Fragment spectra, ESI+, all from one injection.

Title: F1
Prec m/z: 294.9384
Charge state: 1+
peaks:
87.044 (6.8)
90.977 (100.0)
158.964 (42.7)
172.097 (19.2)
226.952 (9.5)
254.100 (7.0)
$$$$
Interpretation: Reads as inorganic or metal-containing ion. Retention 6.8 min.

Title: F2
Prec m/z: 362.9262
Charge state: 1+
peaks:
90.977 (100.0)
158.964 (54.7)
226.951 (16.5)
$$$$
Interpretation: Reads as salt cluster ion (C5H5O10Na6+). Retention 6.8 min.

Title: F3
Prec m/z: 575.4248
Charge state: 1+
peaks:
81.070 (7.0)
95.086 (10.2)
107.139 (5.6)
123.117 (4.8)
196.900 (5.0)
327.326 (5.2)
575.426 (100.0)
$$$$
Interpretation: Likely formula C33H60O6 ([M+Na]+, ion C33H60NaO6+). This ion alone may not settle the call. Retention 6.9 min.
Fragment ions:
  575.426 C33H60NaO6+ precursor
  327.326 C21H43O2+
  123.117 C9H15+
  95.086 C7H11+
  81.070 C6H9+

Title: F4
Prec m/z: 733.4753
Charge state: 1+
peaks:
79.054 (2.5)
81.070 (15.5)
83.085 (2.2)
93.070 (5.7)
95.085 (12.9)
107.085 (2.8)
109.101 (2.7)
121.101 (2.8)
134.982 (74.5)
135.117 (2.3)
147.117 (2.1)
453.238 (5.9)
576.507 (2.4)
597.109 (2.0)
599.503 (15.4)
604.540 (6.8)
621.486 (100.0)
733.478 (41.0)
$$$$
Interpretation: Best ion formula, uncertain: C40H71NaO8P+. Retention 6.9 min.
Fragment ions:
  733.478 C40H71NaO8P+ precursor
  134.982 CH5NaO4P+
  95.085 C7H11+
  93.070 C7H9+
  81.070 C6H9+

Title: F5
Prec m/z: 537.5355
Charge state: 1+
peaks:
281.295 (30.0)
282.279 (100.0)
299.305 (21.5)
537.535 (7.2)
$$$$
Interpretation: Likely N-[2-(hexadecanoylamino)ethyl]hexadecanamide, CCCCCCCCCCCCCCCC(=O)NCCNC(=O)CCCCCCCCCCCCCCC or a close isomer (C34H68N2O2, [M+H]+). Retention 6.9 min.
Fragment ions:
  537.535 C34H69N2O2+ precursor
  299.305 C18H39N2O+
  282.279 C18H36NO+
  281.295 C18H37N2+
Possible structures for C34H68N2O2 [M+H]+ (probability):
  N-[2-(hexadecanoylamino)ethyl]hexadecanamide, CCCCCCCCCCCCCCCC(=O)NCCNC(=O)CCCCCCCCCCCCCCC (73%)
  2-hexyl-N-[2-(2-hexyldecanoylamino)ethyl]decanamide, CCCCCCCCC(CCCCCC)C(=O)NCCNC(=O)C(CCCCCC)CCCCCCCC (4%)
  other (23%)

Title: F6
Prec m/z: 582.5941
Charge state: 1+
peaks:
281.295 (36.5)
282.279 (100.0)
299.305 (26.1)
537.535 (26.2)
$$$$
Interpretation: [M+NH4]+ of C36H72N2O2; a weak lead is N-[2-(hexadecanoylamino)ethyl]octadecanamide, CCCCCCCCCCCCCCCCCC(=O)NCCNC(=O)CCCCCCCCCCCCCCC or something close to it. Retention 7.0 min.
Fragment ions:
  537.535 C34H69N2O2+
  299.305 C18H39N2O+
  282.279 C18H36NO+
  281.295 C18H37N2+
Possible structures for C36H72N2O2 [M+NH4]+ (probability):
  N-[2-(hexadecanoylamino)ethyl]octadecanamide, CCCCCCCCCCCCCCCCCC(=O)NCCNC(=O)CCCCCCCCCCCCCCC (65%)
  other (35%)

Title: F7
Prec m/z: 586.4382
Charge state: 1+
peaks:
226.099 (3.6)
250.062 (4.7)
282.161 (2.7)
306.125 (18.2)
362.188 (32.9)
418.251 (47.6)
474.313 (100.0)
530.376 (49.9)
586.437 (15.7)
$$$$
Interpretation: Likely formula C36H60NO3P ([M+H]+, ion C36H61NO3P+). Class: Benzene and substituted derivatives. Retention 7.0 min.
Fragment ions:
  586.437 C36H61NO3P+ precursor
  530.376 C32H53NO3P+
  474.313 C28H45NO3P+
  418.251 C24H37NO3P+
  362.188 C20H29NO3P+
  306.125 C16H21NO3P+
  250.062 C12H13NO3P+
Possible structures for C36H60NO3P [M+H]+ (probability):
  CCCCN(CCCC)P(=O)(Oc1ccc(C(C)(C)C)cc1C(C)(C)C)Oc1ccc(C(C)(C)C)cc1C(C)(C)C (in silico) (11%)
  CC(C)(C)c1cc(C(C)(C)C)c(OP(N)(=O)Oc2c(C(C)(C)C)cc(C(C)(C)C)cc2C(C)(C)C)c(C(C)(C)C)c1 (in silico) (3%)
  other (86%)

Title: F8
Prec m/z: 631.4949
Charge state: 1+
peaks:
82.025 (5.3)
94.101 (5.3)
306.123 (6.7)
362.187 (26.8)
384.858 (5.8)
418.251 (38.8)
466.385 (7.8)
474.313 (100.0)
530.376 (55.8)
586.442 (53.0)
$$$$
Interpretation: Best ion formula, uncertain: C37H68NaO6+. This scan alone may not settle the call. Much of the strong signal is not assigned to this ion. Retention 7.0 min.

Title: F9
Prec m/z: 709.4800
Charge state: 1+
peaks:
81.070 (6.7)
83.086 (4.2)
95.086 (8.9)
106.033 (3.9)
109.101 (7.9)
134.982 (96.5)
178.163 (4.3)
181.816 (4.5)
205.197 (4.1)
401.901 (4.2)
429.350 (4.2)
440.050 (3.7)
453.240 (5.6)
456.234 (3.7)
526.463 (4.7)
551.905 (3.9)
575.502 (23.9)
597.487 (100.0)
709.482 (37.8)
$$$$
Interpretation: Likely formula C38H71O8P ([M+Na]+, ion C38H71NaO8P+). Class: Glycerophospholipids. Retention 7.0 min.
Fragment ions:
  709.482 C38H71NaO8P+ precursor
  453.240 C22H39NaO6P+
  429.350 C25H50O3P+
  134.982 CH5NaO4P+
  109.101 C8H13+
  95.086 C7H11+
  83.086 C6H11+
  81.070 C6H9+
Possible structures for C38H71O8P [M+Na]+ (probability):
  CCCCCC=CCC=CCCCCCCCC(=O)OC(COC(=O)CCCCCCCCCCCCCCC)COP(=O)(O)OC (30%)
  CCCCCC=CCC=CCCCCCCCC(=O)OCC(COP(=O)(O)OC)OC(=O)CCCCCCCCCCCCCCC (in silico) (5%)
  CCCCCCC=CCC=CCCCCCCCC(=O)OC(COC(=O)CCCCCCCCCCCCCC)COP(=O)(O)OC (4%)
  CCCCCC=CCC=CCCCCCCCCCC(=O)OC(COC(=O)CCCCCCCCCCCCC)COP(=O)(O)OC (3%)
  other (58%)

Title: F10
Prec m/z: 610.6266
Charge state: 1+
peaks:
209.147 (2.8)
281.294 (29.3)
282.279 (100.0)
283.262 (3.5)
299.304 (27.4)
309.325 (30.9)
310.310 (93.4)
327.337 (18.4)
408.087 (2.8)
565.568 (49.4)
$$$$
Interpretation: Best ion formula, uncertain: C38H80N3O2+. This ion alone may not settle the call. Retention 7.0 min.
Fragment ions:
  565.568 C36H73N2O2+
  327.337 C20H43N2O+
  310.310 C20H40NO+
  309.325 C20H41N2+
  299.304 C18H39N2O+
  282.279 C18H36NO+
  281.294 C18H37N2+

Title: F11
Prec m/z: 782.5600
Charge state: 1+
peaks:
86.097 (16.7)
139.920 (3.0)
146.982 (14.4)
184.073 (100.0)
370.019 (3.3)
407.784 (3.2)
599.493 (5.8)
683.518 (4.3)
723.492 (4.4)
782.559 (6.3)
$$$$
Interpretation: A weak lead: PC 36:5, C44H78NO8P, [M+H]+. What was isolated is the M+2 isotope of that ion. Retention 7.1 min.

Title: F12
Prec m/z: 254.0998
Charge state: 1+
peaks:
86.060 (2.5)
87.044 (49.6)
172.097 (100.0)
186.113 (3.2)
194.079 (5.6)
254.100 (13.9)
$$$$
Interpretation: [M+Na]+ of C10H17NO5; best candidate, uncertain: 2-[acetyl(2-acetyloxyethyl)amino]ethyl acetate, CC(=O)OCCN(CCOC(C)=O)C(C)=O. Class: Carboxylic acids and derivatives. Retention 7.1 min.
Fragment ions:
  254.100 C10H17NNaO5+ precursor
  194.079 C8H13NNaO3+
  172.097 C8H14NO3+
  87.044 C4H7O2+
Possible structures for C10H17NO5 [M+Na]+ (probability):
  2-[acetyl(2-acetyloxyethyl)amino]ethyl acetate, CC(=O)OCCN(CCOC(C)=O)C(C)=O (65%)
  other (35%)

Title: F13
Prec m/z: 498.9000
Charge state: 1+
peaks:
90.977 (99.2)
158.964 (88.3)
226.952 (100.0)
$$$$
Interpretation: Reads as salt cluster ion (C7H3O10F6Na6+). Retention 7.1 min.

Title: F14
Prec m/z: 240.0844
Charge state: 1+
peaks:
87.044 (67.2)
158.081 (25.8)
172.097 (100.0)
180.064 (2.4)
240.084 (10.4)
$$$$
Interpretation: Low-mass fragments fit 87.044 C4H7O2+. Tentative formulas, best first: C9H15NNaO5+ 0.19. Retention 7.2 min.

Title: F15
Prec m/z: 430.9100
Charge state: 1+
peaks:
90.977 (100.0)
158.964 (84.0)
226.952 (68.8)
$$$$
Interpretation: Reads as inorganic or metal-containing ion. Retention 7.2 min.

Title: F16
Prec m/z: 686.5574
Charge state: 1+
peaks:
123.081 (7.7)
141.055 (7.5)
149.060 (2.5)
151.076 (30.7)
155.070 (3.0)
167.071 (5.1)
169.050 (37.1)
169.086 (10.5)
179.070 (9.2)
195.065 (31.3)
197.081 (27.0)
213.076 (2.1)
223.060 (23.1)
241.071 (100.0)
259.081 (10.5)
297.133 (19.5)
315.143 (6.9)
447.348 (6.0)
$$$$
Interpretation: Low-mass fragments fit 141.055 C7H9O3+, 123.081 C8H11O+. Retention 7.2 min.

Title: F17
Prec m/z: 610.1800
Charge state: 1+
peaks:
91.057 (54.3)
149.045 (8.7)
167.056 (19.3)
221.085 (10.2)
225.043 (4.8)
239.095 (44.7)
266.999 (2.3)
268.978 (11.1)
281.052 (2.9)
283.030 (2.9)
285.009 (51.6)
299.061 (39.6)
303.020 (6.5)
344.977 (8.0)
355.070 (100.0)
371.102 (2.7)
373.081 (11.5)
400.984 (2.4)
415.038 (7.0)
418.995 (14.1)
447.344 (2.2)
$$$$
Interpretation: Reads as siloxane background ion. Retention 7.4 min.

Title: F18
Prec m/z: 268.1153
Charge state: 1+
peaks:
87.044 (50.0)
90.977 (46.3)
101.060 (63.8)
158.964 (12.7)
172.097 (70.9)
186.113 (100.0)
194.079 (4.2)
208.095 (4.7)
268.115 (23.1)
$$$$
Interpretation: Likely formula C11H19NO5 ([M+Na]+, ion C11H19NNaO5+). This ion alone may not settle the call. Retention 7.5 min.
Fragment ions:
  268.115 C11H19NNaO5+ precursor
  208.095 C9H15NNaO3+
  194.079 C8H13NNaO3+
  186.113 C9H16NO3+
  172.097 C8H14NO3+
  101.060 C5H9O2+
  87.044 C4H7O2+

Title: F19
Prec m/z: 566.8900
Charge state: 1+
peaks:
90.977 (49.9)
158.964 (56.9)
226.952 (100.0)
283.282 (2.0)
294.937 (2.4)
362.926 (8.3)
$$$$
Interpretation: Reads as inorganic or metal-containing ion. Retention 7.5 min.

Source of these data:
Instrument: Q-Exactive
This injection: run type: blank
Study: Corn Time Laps II
Tags: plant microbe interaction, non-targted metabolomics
